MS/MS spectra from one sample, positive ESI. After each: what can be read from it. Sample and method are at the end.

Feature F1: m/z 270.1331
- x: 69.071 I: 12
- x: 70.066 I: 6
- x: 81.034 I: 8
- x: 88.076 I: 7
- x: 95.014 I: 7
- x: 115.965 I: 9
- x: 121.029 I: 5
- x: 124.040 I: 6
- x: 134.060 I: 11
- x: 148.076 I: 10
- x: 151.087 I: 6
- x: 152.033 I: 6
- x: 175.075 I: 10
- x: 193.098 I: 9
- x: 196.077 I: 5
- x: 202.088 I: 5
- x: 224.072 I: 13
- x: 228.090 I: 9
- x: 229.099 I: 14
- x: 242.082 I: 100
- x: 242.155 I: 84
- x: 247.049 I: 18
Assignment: Fragments with one fitting formula: 124.040 C6H6NO2+, 95.014 C5H3O2+, 88.076 C4H10NO+, 81.034 C5H5O+, 70.066 C4H8N+, 69.071 C5H9+. RT 766 s.

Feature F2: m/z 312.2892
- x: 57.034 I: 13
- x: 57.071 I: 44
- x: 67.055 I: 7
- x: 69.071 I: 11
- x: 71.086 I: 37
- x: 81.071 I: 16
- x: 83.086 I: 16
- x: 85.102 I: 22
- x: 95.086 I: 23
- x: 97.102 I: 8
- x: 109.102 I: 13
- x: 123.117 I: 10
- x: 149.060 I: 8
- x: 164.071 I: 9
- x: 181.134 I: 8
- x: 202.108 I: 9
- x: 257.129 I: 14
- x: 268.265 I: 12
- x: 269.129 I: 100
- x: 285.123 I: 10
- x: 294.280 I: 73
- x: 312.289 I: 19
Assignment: The ion is C19H38NO2+. (p = 0.96). RT 763 s.
Assigned peaks: 57.034 = C3H5O+ | 57.071 = C4H9+ | 67.055 = C5H7+ | 69.071 = C5H9+ | 71.086 = C5H11+ | 81.071 = C6H9+ | 83.086 = C6H11+ | 85.102 = C6H13+ | 95.086 = C7H11+ | 97.102 = C7H13+ | 109.102 = C8H13+ | 123.117 = C9H15+ | 268.265 = C17H34NO+ (C2H4O lost) | 294.280 = C19H36NO+ (H2O lost) | 312.289 = C19H38NO2+ (precursor)

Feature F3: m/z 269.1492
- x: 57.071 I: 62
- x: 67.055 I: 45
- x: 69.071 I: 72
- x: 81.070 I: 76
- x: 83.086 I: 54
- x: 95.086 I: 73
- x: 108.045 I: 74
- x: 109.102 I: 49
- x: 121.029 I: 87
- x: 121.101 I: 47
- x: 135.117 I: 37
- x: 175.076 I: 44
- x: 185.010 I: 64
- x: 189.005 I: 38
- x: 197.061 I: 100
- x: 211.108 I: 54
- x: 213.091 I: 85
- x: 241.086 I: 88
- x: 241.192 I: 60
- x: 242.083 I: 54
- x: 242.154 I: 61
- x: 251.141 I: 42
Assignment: Tentative composition C13H21N2O4+. The call may need more than this one scan. (p = 0.64). RT 763 s.
Assigned peaks: 57.071 = C4H9+ | 67.055 = C5H7+ | 69.071 = C5H9+ | 81.070 = C6H9+ | 83.086 = C6H11+ | 95.086 = C7H11+ | 108.045 = C6H6NO+ | 109.102 = C8H13+ | 121.029 = C7H5O2+ | 121.101 = C9H13+ | 135.117 = C10H15+ | 175.076 = C11H11O2+ (C2H10N2O2 lost) | 211.108 = C10H15N2O3+ (C3H6O lost) | 251.141 = C13H19N2O3+ (H2O lost)

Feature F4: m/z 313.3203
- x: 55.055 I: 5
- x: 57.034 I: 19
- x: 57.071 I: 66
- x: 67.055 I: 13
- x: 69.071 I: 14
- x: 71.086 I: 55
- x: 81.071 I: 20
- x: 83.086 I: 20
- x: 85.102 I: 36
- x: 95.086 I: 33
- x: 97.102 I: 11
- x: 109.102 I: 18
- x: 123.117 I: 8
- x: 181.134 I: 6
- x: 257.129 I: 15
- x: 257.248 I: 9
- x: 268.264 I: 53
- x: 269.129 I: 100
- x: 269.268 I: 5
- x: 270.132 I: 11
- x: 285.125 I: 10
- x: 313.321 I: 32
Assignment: Neutral losses: C2H7N to 268.264. Fragments with one fitting formula: 109.102 C8H13+, 97.102 C7H13+, 95.086 C7H11+, 85.102 C6H13+, 83.086 C6H11+, 81.071 C6H9+, 71.086 C5H11+, 69.071 C5H9+, 67.055 C5H7+, 57.071 C4H9+, 57.034 C3H5O+. RT 765 s.

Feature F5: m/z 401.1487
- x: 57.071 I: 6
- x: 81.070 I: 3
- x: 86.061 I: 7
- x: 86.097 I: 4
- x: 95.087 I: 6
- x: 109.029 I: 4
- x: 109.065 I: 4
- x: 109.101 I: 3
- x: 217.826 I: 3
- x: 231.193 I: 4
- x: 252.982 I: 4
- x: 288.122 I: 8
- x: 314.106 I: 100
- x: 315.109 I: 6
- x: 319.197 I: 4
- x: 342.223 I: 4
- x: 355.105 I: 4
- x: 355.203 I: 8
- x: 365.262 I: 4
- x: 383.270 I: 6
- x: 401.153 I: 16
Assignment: Fragments with one fitting formula: 95.087 C7H11+, 86.061 C4H8NO+, 57.071 C4H9+. Formula candidates: C16H25N4O6S+ 0.08. RT 753 s.

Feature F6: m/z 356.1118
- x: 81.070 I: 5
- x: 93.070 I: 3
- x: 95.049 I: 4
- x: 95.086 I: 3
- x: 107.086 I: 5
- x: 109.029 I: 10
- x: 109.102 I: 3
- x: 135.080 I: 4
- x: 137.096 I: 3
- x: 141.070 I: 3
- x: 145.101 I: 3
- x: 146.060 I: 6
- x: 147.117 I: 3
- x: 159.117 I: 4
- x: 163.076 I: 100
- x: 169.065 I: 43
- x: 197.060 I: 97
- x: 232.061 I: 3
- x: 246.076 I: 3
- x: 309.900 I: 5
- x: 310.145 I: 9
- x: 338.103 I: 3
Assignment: Formula candidates: C19H18NO6+ 0.82. The first would be C19H17NO6 as [M+H]+. Assuming C19H18NO6+: peaks explained: 197.060 C13H9O2+, 169.065 C12H9O+, 163.076 C10H11O2+, 146.060 C9H8NO+, 135.080 C9H11O+, 109.029 C6H5O2+, 107.086 C8H11+, 81.070 C6H9+. RT 766 s.

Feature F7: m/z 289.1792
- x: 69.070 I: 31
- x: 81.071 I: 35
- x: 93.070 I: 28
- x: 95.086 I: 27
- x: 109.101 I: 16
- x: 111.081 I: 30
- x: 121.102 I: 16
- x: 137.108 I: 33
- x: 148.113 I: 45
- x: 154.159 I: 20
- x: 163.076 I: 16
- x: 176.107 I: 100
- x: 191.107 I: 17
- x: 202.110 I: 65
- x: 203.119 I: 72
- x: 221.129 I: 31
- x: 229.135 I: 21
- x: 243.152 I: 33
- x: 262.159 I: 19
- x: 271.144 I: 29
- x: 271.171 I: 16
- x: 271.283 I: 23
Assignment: Fragments with one fitting formula: 154.159 C10H20N+, 137.108 C8H13N2+, 121.102 C9H13+, 111.081 C7H11O+, 109.101 C8H13+, 95.086 C7H11+, 93.070 C7H9+, 81.071 C6H9+, 69.070 C5H9+. RT 763 s.

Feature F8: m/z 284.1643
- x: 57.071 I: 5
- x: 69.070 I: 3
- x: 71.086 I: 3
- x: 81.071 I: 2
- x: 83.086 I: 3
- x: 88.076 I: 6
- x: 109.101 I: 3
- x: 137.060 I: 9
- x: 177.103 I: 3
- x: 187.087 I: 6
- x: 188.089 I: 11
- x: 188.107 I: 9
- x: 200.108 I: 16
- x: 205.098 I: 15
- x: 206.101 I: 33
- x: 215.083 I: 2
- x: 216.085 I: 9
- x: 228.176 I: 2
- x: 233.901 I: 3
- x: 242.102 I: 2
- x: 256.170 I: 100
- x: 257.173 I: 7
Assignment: Tentative composition C18H22NO2+. (p = 0.84). RT 765 s.
Assigned peaks: 57.071 = C4H9+ | 88.076 = C4H10NO+ | 137.060 = C8H9O2+ | 188.107 = C12H14NO+ (C6H8O lost) | 200.108 = C13H14NO+ (C5H8O lost) | 256.170 = C17H22NO+ (CO lost)

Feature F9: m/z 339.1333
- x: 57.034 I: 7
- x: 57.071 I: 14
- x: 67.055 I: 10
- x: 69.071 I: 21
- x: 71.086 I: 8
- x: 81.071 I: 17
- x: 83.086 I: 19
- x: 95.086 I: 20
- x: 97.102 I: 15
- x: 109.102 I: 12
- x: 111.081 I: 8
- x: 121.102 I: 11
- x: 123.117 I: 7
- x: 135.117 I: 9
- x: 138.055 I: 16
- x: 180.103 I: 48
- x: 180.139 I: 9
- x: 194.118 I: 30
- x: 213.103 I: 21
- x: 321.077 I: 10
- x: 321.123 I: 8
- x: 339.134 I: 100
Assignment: Formula candidates: C19H19N2O4+ 0.87. The first would be C19H18N2O4 as [M+H]+. Assuming C19H19N2O4+: peaks explained: 213.103 C13H13N2O+, 180.103 C10H14NO2+, 138.055 C7H8NO2+, 121.102 C9H13+, 111.081 C7H11O+, 109.102 C8H13+, 97.102 C7H13+, 95.086 C7H11+, 83.086 C6H11+, 81.071 C6H9+, 71.086 C5H11+, 69.071 C5H9+, 67.055 C5H7+, 57.071 C4H9+, 57.034 C3H5O+. RT 754 s.

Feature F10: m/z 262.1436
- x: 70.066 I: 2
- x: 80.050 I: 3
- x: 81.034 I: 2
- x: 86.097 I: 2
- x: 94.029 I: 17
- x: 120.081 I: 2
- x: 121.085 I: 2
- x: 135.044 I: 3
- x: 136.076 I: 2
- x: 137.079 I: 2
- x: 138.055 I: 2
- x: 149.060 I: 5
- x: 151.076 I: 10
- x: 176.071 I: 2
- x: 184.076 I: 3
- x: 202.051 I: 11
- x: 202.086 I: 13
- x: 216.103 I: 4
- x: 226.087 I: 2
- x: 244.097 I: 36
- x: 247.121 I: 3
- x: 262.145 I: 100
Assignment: The ion is C15H20NO3+. (p = 0.95). RT 759 s.
Assigned peaks: 70.066 = C4H8N+ | 80.050 = C5H6N+ | 81.034 = C5H5O+ | 86.097 = C5H12N+ | 94.029 = C5H4NO+ | 120.081 = C8H10N+ | 135.044 = C8H7O2+ | 136.076 = C8H10NO+ | 138.055 = C7H8NO2+ | 149.060 = C9H9O2+ | 151.076 = C9H11O2+ | 176.071 = C10H10NO2+ (C5H10O lost) | 184.076 = C12H10NO+ (C3H10O2 lost) | 202.086 = C12H12NO2+ (C3H8O lost) | 216.103 = C13H14NO2+ (C2H6O lost) | 262.145 = C15H20NO3+ (precursor)

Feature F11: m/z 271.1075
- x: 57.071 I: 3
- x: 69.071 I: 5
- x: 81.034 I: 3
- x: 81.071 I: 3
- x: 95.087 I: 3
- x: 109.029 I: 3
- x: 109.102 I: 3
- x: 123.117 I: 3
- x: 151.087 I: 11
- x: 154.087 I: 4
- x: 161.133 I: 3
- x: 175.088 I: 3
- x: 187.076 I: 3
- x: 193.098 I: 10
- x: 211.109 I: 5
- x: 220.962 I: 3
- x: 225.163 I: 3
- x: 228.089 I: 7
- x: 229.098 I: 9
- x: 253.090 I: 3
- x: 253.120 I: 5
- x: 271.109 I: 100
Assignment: Tentative composition C15H15N2O3+. (p = 0.52). RT 764 s.
Assigned peaks: 57.071 = C4H9+ | 69.071 = C5H9+ | 81.034 = C5H5O+ | 81.071 = C6H9+ | 95.087 = C7H11+ | 109.029 = C6H5O2+ | 151.087 = C8H11N2O+ | 175.088 = C10H11N2O+ (C5H4O2 lost) | 187.076 = C12H11O2+ (C3H4N2O lost) | 228.089 = C13H12N2O2+• | 229.098 = C13H13N2O2+ (C2H2O lost) | 271.109 = C15H15N2O3+ (precursor)

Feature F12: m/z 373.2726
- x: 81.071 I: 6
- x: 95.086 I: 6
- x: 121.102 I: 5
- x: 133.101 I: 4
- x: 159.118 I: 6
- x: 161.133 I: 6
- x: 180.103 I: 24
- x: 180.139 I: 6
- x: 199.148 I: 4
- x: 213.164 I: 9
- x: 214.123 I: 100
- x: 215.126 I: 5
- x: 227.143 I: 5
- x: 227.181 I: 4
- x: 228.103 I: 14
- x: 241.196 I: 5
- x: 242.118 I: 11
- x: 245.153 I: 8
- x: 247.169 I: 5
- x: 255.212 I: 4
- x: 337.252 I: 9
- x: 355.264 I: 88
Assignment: Tentative composition C24H37O3+. RT 752 s.

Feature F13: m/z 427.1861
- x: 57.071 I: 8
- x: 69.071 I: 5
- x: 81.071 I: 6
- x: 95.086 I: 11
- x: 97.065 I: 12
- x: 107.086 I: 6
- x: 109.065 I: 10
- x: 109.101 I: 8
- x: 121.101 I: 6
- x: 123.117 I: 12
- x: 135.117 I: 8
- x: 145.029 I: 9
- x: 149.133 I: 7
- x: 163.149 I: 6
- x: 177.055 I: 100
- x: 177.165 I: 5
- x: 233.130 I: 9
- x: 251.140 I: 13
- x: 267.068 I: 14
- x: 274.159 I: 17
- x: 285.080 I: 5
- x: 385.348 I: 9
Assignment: Tentative composition C23H27N2O6+. (p = 0.58). RT 762 s.
Assigned peaks: 57.071 = C4H9+ | 69.071 = C5H9+ | 81.071 = C6H9+ | 95.086 = C7H11+ | 97.065 = C6H9O+ | 107.086 = C8H11+ | 109.065 = C7H9O+ | 109.101 = C8H13+ | 121.101 = C9H13+ | 123.117 = C9H15+ | 135.117 = C10H15+ | 145.029 = C9H5O2+ | 149.133 = C11H17+ | 163.149 = C12H19+ | 177.055 = C10H9O3+ | 177.165 = C13H21+ | 233.130 = C13H17N2O2+ | 251.140 = C13H19N2O3+

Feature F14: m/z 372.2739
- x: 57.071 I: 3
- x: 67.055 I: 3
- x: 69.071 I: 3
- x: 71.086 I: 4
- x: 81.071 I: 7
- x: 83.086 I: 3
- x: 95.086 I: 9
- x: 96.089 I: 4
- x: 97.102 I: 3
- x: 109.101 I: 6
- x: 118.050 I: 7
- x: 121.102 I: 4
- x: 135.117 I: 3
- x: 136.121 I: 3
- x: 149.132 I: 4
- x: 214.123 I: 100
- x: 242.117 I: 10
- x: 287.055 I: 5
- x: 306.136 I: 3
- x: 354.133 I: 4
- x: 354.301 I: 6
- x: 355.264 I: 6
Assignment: Tentative composition C20H38NO5+. Another ion of the same compound would help confirm this. Much of the strong signal is not assigned to this ion. RT 760 s.

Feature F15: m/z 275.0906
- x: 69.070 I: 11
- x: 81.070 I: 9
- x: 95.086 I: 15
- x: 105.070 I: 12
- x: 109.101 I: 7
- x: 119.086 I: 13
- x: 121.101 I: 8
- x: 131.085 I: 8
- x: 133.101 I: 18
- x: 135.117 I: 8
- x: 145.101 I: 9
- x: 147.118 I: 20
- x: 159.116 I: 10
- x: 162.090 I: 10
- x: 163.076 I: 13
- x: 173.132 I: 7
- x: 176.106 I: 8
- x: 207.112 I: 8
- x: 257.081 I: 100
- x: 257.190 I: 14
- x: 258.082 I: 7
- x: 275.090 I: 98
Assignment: Neutral losses: H2O to 257.081. Fragments with one fitting formula: 147.118 C11H15+, 133.101 C10H13+, 119.086 C9H11+, 109.101 C8H13+, 105.070 C8H9+, 95.086 C7H11+, 81.070 C6H9+, 69.070 C5H9+. RT 760 s.

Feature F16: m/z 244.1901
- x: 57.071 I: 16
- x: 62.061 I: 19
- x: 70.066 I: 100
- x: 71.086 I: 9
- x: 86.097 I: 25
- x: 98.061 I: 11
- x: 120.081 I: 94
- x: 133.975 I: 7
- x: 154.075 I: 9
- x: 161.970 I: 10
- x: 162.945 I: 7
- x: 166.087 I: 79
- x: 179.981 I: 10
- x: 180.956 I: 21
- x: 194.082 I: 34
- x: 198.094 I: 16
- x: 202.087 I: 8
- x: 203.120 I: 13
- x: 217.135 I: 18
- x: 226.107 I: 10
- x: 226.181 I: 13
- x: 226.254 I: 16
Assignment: Ion C13H26NO3+, likely [M+H]+ of C13H25NO3; structure open. (p = 0.72). RT 754 s.
Assigned peaks: 57.071 = C4H9+ | 62.061 = C2H8NO+ | 70.066 = C4H8N+ | 71.086 = C5H11+ | 86.097 = C5H12N+ | 98.061 = C5H8NO+ | 120.081 = C8H10N+ | 226.181 = C13H24NO2+ (H2O lost)

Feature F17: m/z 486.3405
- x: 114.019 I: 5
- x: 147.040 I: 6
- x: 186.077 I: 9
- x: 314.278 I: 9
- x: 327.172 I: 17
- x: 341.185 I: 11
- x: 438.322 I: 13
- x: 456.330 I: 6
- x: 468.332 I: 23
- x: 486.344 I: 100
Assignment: Neutral losses: H2O to 468.332. Fragments with one fitting formula: 114.019 C4H4NO3+. RT 757 s.

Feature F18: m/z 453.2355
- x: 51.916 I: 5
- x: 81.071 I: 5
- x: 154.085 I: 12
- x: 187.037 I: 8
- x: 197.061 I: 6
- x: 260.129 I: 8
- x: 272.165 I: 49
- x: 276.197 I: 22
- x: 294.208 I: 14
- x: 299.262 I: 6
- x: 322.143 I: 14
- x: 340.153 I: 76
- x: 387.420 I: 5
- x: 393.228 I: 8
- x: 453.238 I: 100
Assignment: Fragments with one fitting formula: 81.071 C6H9+. Formula candidates: C24H34N2NaO5+ 0.12. RT 752 s.

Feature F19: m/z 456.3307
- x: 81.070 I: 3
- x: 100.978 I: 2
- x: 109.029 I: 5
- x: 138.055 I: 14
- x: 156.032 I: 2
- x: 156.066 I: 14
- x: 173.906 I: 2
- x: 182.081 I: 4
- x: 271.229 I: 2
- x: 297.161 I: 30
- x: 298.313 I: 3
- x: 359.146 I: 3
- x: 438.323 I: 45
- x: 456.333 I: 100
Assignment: Neutral losses: H2O to 438.323. Fragments with one fitting formula: 156.066 C7H10NO3+, 138.055 C7H8NO2+, 109.029 C6H5O2+, 81.070 C6H9+. RT 761 s.

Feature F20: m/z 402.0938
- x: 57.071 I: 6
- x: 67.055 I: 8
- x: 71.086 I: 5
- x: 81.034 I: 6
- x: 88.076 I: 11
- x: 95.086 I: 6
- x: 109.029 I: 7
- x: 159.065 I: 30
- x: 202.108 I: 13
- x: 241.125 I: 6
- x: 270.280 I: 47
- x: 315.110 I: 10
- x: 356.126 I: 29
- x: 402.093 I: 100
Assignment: Fragments with one fitting formula: 109.029 C6H5O2+, 95.086 C7H11+, 88.076 C4H10NO+, 81.034 C5H5O+, 71.086 C5H11+. RT 757 s.

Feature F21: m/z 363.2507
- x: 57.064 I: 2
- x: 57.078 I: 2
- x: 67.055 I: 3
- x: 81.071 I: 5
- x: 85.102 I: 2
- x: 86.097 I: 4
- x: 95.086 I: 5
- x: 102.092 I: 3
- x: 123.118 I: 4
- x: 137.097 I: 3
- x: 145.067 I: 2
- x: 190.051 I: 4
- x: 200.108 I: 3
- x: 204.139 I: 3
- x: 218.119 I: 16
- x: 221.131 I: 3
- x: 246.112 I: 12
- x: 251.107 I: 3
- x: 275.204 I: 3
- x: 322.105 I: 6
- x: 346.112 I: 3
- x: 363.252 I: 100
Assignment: Fragments with one fitting formula: 137.097 C9H13O+, 123.118 C9H15+, 102.092 C5H12NO+, 95.086 C7H11+, 86.097 C5H12N+, 85.102 C6H13+, 81.071 C6H9+, 67.055 C5H7+. RT 764 s.

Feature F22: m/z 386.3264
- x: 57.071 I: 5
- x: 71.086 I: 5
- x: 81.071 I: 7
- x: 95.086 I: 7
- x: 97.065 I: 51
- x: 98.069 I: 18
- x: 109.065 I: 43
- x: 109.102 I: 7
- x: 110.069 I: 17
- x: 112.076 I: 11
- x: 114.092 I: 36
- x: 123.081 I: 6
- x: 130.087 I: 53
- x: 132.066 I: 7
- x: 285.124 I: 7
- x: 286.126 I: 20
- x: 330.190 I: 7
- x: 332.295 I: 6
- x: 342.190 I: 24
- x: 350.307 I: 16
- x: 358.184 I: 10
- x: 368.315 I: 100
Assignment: The ion is C22H44NO4+. (p = 0.98). RT 757 s.
Assigned peaks: 57.071 = C4H9+ | 71.086 = C5H11+ | 81.071 = C6H9+ | 95.086 = C7H11+ | 97.065 = C6H9O+ | 109.065 = C7H9O+ | 109.102 = C8H13+ | 112.076 = C6H10NO+ | 114.092 = C6H12NO+ | 123.081 = C8H11O+ | 130.087 = C6H12NO2+ | 132.066 = C5H10NO3+ | 350.307 = C22H40NO2+ (2 H2O lost)

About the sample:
Source given for the study: cereal vinegar sediment (food)
Mass spectrometer: Q Exactive HF-X
Extract: 80% methanol
Material: cereal vinegar sediment
Method: positive mode, HSS T3, Q Exactive HF-X
Title: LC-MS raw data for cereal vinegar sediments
